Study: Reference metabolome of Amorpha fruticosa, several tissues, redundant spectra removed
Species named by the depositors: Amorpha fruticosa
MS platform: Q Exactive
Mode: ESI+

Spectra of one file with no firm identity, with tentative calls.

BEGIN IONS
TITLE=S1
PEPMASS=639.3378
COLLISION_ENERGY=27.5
67.0551 27 C5H7+
79.0551 27 C6H7+
81.0343 100 C5H5O+
81.0706 33 C6H9+
83.0863 26 C6H11+
91.0549 30 C7H7+
95.0498 32 C6H7O+
193.1227 41 C12H17O2+
211.1331 60 C12H19O3+
639.3390 40 precursor
END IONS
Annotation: Tentative composition C33H51O12+.

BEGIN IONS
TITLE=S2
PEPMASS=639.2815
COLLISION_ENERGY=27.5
405.2080 10 C27H25N4+
465.2289 37
479.2439 6
503.2446 26
521.2558 15 C32H33N4O3+
537.2501 6 C32H33N4O4+
565.2449 47 C33H33N4O5+
580.2674 18 C34H36N4O5+•
607.2560 15 C35H35N4O6+
639.2822 100 precursor
END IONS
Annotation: Tentative composition C36H39N4O7+.

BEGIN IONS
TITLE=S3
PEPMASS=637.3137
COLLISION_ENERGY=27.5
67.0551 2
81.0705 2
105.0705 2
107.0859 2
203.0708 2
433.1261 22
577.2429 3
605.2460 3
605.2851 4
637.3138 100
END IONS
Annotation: By mass alone: 107.0859 C8H11+. Formula: undetermined. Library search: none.

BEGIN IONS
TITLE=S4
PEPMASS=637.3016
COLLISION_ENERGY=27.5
433.1255 3
433.2030 3 C28H25N4O+
459.2182 5
460.2288 3 C32H30NO2+
545.2551 4 C34H33N4O3+
547.2610 3 C35H35N2O4+
563.2651 8 C34H35N4O4+
577.2794 5
605.2756 4 C36H37N4O5+
637.3030 100 precursor
END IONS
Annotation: Tentative composition C37H41N4O6+. Class: Tetrapyrroles and derivatives.

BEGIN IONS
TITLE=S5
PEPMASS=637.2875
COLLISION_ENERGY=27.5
148.0758 4
168.0659 4
225.1026 4 C14H13N2O+
227.1180 6 C14H15N2O+
255.1131 15 C15H15N2O2+
269.1289 5 C16H17N2O2+
287.1391 7 C16H19N2O3+
297.1237 6 C17H17N2O3+
315.1340 100 C17H19N2O4+
619.2764 22 C33H39N4O8+
END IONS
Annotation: Tentative composition C33H41N4O9+.

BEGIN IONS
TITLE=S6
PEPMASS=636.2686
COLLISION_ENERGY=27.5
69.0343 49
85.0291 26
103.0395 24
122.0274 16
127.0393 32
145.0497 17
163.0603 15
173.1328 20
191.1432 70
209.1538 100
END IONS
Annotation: By mass alone: 173.1328 C13H17+, 163.0603 C6H11O5+, 145.0497 C6H9O4+, 127.0393 C6H7O3+, 103.0395 C4H7O3+. Formula: undetermined. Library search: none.

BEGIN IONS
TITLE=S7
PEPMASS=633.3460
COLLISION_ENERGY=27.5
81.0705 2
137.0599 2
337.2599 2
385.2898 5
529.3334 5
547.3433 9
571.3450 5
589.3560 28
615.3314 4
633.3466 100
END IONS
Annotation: Precursor loses CO2 to 589.3560. By mass alone: 137.0599 C8H9O2+. Formula: undetermined. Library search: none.

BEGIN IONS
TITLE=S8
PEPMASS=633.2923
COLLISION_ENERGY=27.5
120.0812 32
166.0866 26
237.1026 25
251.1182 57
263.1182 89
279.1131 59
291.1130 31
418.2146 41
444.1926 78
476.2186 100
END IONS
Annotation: By mass alone: 166.0866 C9H12NO2+, 120.0812 C8H10N+. Formula candidates: C34H41N4O8+, score 0.10. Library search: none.

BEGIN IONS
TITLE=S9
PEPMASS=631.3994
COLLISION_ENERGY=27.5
79.0549 22 C6H7+
81.0706 18 C6H9+
91.0549 80 C7H7+
93.0705 37 C7H9+
105.0703 19 C8H9+
107.0860 23 C8H11+
203.0703 30 C12H11O3+
267.1018 100 C17H15O3+
361.1410 23
613.3887 69 C40H53O5+
END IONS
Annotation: Tentative composition C40H55O6+.

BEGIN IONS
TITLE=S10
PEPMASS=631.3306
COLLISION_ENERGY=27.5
365.2640 2
383.2771 3 C20H40NaO5+
527.3170 5
545.3306 6 C26H50NaO10+
551.3167 3
569.3303 7 C28H50NaO10+
587.3408 20 C28H52NaO11+
595.3094 3
613.3195 17 C29H50NaO12+
631.3308 100 precursor
END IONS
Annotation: Ion C29H52NaO13+, likely [M+Na]+ of C29H52O13; structure open.

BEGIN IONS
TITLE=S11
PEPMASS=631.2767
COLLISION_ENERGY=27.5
140.0707 23 C7H10NO2+
172.0397 15 C10H6NO2+
204.0659 23 C11H10NO3+
287.1387 25 C16H19N2O3+
313.1184 29 C17H17N2O4+
399.1582 25 C24H21N3O3+•
400.1657 30 C24H22N3O3+
458.1714 35 C26H24N3O5+
459.1790 18 C26H25N3O5+•
599.2505 100 C33H35N4O7+
END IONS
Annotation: [M+H]+ of C34H38N4O8; a weak lead is C=CC1=C(C)C(=Cc2[nH]c(C3c4[nH]c(CC5NC(=O)C(C)=C5CCO)c(C)c4C(=O)C3C(=O)OC)c(CCC(=O)O)c2C)NC1=O or something close to it. Class: Tetrapyrroles and derivatives.
Ranked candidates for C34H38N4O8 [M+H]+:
C=CC1=C(C)C(=Cc2[nH]c(C3c4[nH]c(CC5NC(=O)C(C)=C5CCO)c(C)c4C(=O)C3C(=O)OC)c(CCC(=O)O)c2C)NC1=O (0.38)
C=CC1=C(C)C(c2[nH]c(C3c4[nH]c(Cc5[nH]c(C=O)c(C)c5CCO)c(C)c4C(=O)C3C(=O)OC)c(CCC(=O)O)c2C)NC1=O (0.06)
none of these (0.56)

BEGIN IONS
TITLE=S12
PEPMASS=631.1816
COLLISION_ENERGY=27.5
121.0652 12 C8H9O+
177.0548 34 C10H9O3+
193.0500 4 C10H9O4+
203.0702 5 C12H11O3+
205.0497 33 C11H9O4+
207.0651 8 C11H11O4+
351.0862 13 C20H15O6+
366.1101 4
381.1335 65 C22H21O6+
409.1284 100 C23H21O7+
END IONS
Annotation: Tentative composition C34H31O12+.

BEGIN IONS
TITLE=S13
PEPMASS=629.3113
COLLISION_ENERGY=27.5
81.0706 4
91.0549 5 C7H7+
105.0704 10 C8H9+
119.0859 11 C9H11+
207.0655 9 C11H11O4+
208.0730 5
335.0917 8 C20H15O5+
365.1387 100 C22H21O5+
409.1285 5 C23H21O7+
629.3085 5 precursor
END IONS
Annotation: Tentative composition C38H45O8+.

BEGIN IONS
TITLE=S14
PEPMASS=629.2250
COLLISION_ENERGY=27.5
425.1651 13 C30H21N2O+
439.1360 17
441.1933 38 C26H25N4O3+
453.1533 23 C23H23N3O7+•
467.1725 24 C27H23N4O4+
468.1798 19
541.2090 42 C30H29N4O6+
569.2036 100 C31H29N4O7+
597.1982 26 C32H29N4O8+
629.2231 60 precursor
END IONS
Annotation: Tentative composition C33H33N4O9+.

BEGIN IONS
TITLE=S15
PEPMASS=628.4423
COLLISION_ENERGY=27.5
67.0551 58 C5H7+
79.0550 51 C6H7+
81.0342 71 C5H5O+
81.0706 60 C6H9+
91.0549 53 C7H7+
93.0705 61 C7H9+
105.0704 49 C8H9+
107.0860 40 C8H11+
267.1593 100 C15H23O4+
543.3682 45 C33H51O6+
END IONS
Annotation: Tentative composition C34H62NO9+.

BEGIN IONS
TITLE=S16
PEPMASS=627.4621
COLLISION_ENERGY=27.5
67.0551 96 C5H7+
79.0550 74 C6H7+
81.0706 100 C6H9+
91.0549 85 C7H7+
93.0705 86 C7H9+
95.0861 80 C7H11+
105.0704 86 C8H9+
119.0859 65 C9H11+
609.4509 67 C39H61O5+
627.4619 92 precursor
END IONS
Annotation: Tentative composition C39H63O6+.

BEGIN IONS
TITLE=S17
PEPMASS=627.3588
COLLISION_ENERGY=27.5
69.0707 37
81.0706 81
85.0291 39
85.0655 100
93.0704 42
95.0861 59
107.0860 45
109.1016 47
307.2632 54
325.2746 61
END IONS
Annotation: By mass alone: 109.1016 C8H13+, 107.0860 C8H11+, 93.0704 C7H9+. Formula: undetermined. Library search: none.

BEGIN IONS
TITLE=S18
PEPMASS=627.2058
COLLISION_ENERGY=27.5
334.0481 3
362.0419 3
379.1519 100 C21H24NaO5+
419.0392 3
420.0485 7
439.1604 3
447.0349 10
461.0495 5
583.2163 15 C29H36NaO11+
627.2057 30 precursor
END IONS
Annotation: Ion C30H36NaO13+, likely [M+Na]+ of C30H36O13; structure open.

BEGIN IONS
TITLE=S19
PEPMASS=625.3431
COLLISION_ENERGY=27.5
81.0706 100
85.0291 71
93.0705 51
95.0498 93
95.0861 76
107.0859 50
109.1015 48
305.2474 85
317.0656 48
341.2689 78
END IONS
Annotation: By mass alone: 109.1015 C8H13+, 107.0859 C8H11+, 95.0498 C6H7O+, 93.0705 C7H9+. Formula: undetermined. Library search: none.

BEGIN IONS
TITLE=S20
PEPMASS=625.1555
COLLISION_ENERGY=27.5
117.0338 4 C8H5O+
145.0285 10 C9H5O2+
153.0183 6 C7H5O4+
177.0547 26 C10H9O3+
287.0550 100 C15H11O6+
END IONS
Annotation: [M+H]+ of C31H28O14; a weak lead is COc1cc(C=CC(=O)OCC2OC(Oc3cc(O)c4c(=O)cc(-c5ccc(O)c(O)c5)oc4c3)C(O)C(O)C2O)ccc1O or something close to it. Class: Flavonoids.
Ranked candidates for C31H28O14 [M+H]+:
COc1cc(C=CC(=O)OCC2OC(Oc3cc(O)c4c(=O)cc(-c5ccc(O)c(O)c5)oc4c3)C(O)C(O)C2O)ccc1O (0.11)
none of these (0.89)

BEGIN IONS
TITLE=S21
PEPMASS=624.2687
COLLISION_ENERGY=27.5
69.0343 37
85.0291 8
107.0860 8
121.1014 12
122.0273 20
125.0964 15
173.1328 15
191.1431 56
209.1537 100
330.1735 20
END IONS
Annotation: By mass alone: 173.1328 C13H17+, 125.0964 C8H13O+, 121.1014 C9H13+, 107.0860 C8H11+. Formula: undetermined. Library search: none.

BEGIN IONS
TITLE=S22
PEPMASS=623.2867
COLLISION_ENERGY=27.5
433.2014 6 C27H29O5+
447.2215 4
458.2090 6 C27H28N3O4+
459.2173 5
518.2307 5 C29H32N3O6+
533.2557 7 C33H33N4O3+
545.2570 4
563.2650 5 C34H35N4O4+
605.2761 10 C36H37N4O5+
623.2868 100 precursor
END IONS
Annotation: Tentative composition C36H39N4O6+.

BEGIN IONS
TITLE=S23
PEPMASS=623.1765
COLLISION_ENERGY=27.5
134.0365 3
137.0234 6 C7H5O3+
177.0548 3
213.0548 4
214.0625 3
225.0548 7 C14H9O3+
253.0497 7 C15H9O4+
269.0444 2
270.0524 18 C15H10O5+•
285.0759 100 C16H13O5+
END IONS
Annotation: Tentative composition C32H31O13+. Class: Isoflavonoids.

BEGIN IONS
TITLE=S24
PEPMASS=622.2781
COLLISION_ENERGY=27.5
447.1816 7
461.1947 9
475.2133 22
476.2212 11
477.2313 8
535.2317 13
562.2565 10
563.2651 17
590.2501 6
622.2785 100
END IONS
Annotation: Precursor loses C2H4O2 to 562.2565, C6H10O4 to 476.2212. Formula: undetermined. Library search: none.

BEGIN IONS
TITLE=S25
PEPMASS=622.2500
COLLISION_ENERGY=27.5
91.0549 19 C7H7+
105.0703 21 C8H9+
189.0547 3
201.0550 9 C12H9O3+
243.1019 4 C15H15O3+
267.1018 33 C17H15O3+
279.1020 9 C18H15O3+
321.1490 23 C21H21O3+
339.1595 100 C21H23O4+
357.1698 4
END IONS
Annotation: Ion C30H40NO13+, likely [M+NH4]+ of C30H36O13; structure open.

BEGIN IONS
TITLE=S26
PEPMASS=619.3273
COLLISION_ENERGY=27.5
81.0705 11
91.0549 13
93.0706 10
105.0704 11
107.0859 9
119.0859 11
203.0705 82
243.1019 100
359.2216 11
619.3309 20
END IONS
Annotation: By mass alone: 119.0859 C9H11+, 107.0859 C8H11+, 105.0704 C8H9+. Formula: undetermined. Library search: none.

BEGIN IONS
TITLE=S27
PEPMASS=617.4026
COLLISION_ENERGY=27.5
67.0551 4 C5H7+
79.0549 2 C6H7+
81.0706 4 C6H9+
91.0549 2 C7H7+
93.0704 2 C7H9+
95.0861 3 C7H11+
203.0704 4 C12H11O3+
283.1519 17 C13H24NaO5+
339.1778 4 C16H28NaO6+
617.4025 100
END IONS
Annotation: Ion C34H58NaO8+, likely [M+Na]+ of C34H58O8; structure open.

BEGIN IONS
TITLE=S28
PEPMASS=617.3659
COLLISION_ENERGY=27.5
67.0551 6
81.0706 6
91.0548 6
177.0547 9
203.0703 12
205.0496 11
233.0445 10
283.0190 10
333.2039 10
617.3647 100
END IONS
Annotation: By mass alone: 91.0548 C7H7+. Formula: undetermined. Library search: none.

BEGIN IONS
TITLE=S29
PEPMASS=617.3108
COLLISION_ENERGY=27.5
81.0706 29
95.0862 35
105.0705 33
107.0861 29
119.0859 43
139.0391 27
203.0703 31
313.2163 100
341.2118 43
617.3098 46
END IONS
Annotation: Formula candidates: C37H45O8+, score 0.82. The first would be C37H44O8 as [M+H]+. Assuming C37H45O8+: peaks explained: 341.2118 C22H29O3+, 313.2163 C21H29O2+, 203.0703 C12H11O3+, 139.0391 C7H7O3+, 119.0859 C9H11+, 107.0861 C8H11+, 105.0705 C8H9+, 95.0862 C7H11+, 81.0706 C6H9+. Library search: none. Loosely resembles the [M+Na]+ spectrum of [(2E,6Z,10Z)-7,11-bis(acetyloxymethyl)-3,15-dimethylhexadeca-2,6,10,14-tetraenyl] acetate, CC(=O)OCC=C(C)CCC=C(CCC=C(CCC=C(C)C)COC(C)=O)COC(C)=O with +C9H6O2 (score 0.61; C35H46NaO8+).

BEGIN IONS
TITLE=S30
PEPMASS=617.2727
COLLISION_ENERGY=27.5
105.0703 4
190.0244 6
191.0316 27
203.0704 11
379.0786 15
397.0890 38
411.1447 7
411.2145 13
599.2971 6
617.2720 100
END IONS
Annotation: By mass alone: 105.0703 C8H9+. Formula candidates: C34H42NaO9+, score 0.30. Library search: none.
